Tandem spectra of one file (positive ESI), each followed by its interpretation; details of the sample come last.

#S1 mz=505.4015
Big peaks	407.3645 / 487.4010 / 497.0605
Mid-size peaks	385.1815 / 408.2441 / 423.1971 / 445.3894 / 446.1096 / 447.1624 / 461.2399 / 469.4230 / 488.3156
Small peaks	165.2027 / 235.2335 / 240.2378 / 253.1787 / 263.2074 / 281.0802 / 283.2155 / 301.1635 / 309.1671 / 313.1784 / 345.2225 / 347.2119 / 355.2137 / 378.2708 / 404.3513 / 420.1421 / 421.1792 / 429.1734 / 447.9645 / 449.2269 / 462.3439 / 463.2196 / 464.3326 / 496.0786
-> Tentative composition C30H53N2O4+. This scan alone may not settle the call. Observed at 1372 s.

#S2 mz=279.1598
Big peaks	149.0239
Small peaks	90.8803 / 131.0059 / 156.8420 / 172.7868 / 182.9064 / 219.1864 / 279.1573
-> Likely formula C16H22O4 ([M+H]+, ion C16H23O4+). Observed at 1372 s.
Peak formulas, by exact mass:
149.0239 C8H5O3+ (loss of C8H18O)
279.1573 precursor
Candidates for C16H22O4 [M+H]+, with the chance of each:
Diisobutyl phthalate, CC(C)COC(=O)c1ccccc1C(=O)OCC(C)C 0.30
Dibutyl phthalate, CCCCOC(=O)c1ccccc1C(=O)OCCCC 0.07
Octyl hydrogen phthalate, CCCCCCCCOC(=O)c1ccccc1C(=O)O 0.07
something else 0.56

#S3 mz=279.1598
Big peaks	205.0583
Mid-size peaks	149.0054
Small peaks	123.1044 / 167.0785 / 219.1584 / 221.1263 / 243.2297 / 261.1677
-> Composition C16H23O4+; not identified further. This scan alone may not settle the call. Much of the strong signal is not assigned to this ion. Observed at 1372 s.

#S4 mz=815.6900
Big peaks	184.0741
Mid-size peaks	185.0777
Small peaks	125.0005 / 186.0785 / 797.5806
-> Tentatively the lipid SM 42:2;O2 (C47H93N2O6P, [M+H]+). The selected precursor is its M+2 isotope peak. Observed at 1379 s.

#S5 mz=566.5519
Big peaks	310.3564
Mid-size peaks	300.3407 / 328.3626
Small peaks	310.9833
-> Tentative composition C36H72NO3+. Observed at 1395 s.

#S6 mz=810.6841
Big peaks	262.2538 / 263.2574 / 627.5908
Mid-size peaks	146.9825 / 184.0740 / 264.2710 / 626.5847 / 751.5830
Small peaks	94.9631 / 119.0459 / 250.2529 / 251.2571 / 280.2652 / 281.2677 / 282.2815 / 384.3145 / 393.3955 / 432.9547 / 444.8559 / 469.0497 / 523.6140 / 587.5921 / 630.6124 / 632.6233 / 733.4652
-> Composition C48H92NO8+; not identified further. Observed at 1396 s.

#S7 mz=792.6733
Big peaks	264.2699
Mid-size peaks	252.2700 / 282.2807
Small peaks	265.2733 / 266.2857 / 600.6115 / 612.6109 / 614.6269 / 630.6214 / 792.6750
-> Likely the lipid HexCer 42:2;O2 (C48H91NO8, [M+H-H2O]+). Observed at 1396 s.
Peak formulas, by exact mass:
252.2700 C17H34N+
264.2699 C18H34N+
282.2807 C18H36NO+
614.6269 C42H80NO+ (loss of C6H10O6)
792.6750 precursor

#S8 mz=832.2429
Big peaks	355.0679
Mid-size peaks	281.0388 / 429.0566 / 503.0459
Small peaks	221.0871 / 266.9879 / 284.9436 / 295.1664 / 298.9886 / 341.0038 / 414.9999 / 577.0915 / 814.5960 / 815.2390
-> Likely siloxane background ion. This scan alone may not settle the call. Observed at 1401 s.

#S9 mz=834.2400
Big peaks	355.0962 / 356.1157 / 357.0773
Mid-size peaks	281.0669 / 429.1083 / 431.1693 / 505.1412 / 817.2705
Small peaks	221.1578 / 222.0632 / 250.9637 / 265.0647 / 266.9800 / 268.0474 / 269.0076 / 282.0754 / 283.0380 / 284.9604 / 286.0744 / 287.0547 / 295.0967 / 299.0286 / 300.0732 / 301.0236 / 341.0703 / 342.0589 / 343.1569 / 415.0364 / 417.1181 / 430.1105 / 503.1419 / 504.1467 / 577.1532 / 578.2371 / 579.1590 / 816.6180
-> Likely siloxane background ion. This scan alone may not settle the call. Observed at 1401 s.

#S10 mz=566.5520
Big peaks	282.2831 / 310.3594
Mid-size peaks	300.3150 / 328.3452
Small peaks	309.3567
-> Tentative composition C36H72NO3+. Much of the strong signal is not assigned to this ion. Observed at 1405 s.

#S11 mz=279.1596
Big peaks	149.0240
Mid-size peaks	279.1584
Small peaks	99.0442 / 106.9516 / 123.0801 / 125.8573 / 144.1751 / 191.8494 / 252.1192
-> [M+H]+ of C16H22O4; a weak lead is Dibutyl phthalate, CCCCOC(=O)c1ccccc1C(=O)OCCCC or something close to it. Observed at 1406 s.
Peak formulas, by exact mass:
149.0240 C8H5O3+ (loss of C8H18O)
279.1584 precursor
Candidates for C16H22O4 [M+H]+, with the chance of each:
Dibutyl phthalate, CCCCOC(=O)c1ccccc1C(=O)OCCCC 0.52
Diisobutyl phthalate, CC(C)COC(=O)c1ccccc1C(=O)OCC(C)C 0.06
Octyl hydrogen phthalate, CCCCCCCCOC(=O)c1ccccc1C(=O)O 0.05
something else 0.37

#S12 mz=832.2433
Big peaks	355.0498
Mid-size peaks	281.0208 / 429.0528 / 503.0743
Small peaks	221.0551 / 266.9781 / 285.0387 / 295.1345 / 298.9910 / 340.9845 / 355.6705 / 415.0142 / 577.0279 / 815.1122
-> Likely siloxane background ion. This scan alone may not settle the call. Observed at 1410 s.

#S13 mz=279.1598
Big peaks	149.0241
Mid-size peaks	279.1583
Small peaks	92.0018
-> Likely formula C16H22O4 ([M+H]+, ion C16H23O4+). Class: Benzene and substituted derivatives. This scan alone may not settle the call. Observed at 1416 s.
Peak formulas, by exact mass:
149.0241 C8H5O3+ (loss of C8H18O)
279.1583 precursor
Candidates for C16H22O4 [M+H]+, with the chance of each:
Dibutyl phthalate, CCCCOC(=O)c1ccccc1C(=O)OCCCC 0.27
Octyl hydrogen phthalate, CCCCCCCCOC(=O)c1ccccc1C(=O)O 0.07
Diisobutyl phthalate, CC(C)COC(=O)c1ccccc1C(=O)OCC(C)C 0.06
something else 0.60

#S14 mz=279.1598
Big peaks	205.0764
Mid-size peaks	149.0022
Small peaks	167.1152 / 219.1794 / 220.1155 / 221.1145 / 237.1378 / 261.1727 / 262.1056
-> Composition C16H23O4+; not identified further. This scan alone may not settle the call. Much of the strong signal is not assigned to this ion. Observed at 1416 s.

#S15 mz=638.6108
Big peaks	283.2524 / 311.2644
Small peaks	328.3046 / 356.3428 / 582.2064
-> Tentative composition C40H80NO4+. This scan alone may not settle the call. Observed at 1421 s.

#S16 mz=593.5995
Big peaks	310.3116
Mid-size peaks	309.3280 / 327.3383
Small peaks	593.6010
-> Likely CCCCCCCCCCCCCCCCCC(=O)NCCNC(=O)CCCCCCCCCCCCCCCCC or a close isomer (C38H76N2O2, [M+H]+). Observed at 1428 s.
Peak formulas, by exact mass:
309.3280 C20H41N2+
310.3116 C20H40NO+
327.3383 C20H43N2O+
593.6010 precursor
Candidates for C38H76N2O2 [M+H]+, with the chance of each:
CCCCCCCCCCCCCCCCCC(=O)NCCNC(=O)CCCCCCCCCCCCCCCCC 0.75
something else 0.25

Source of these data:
Acquired on: LTQ Velos ETD
Run type: pooled QC
Method: lipidomics LC-MS/MS positive mode
Dataset: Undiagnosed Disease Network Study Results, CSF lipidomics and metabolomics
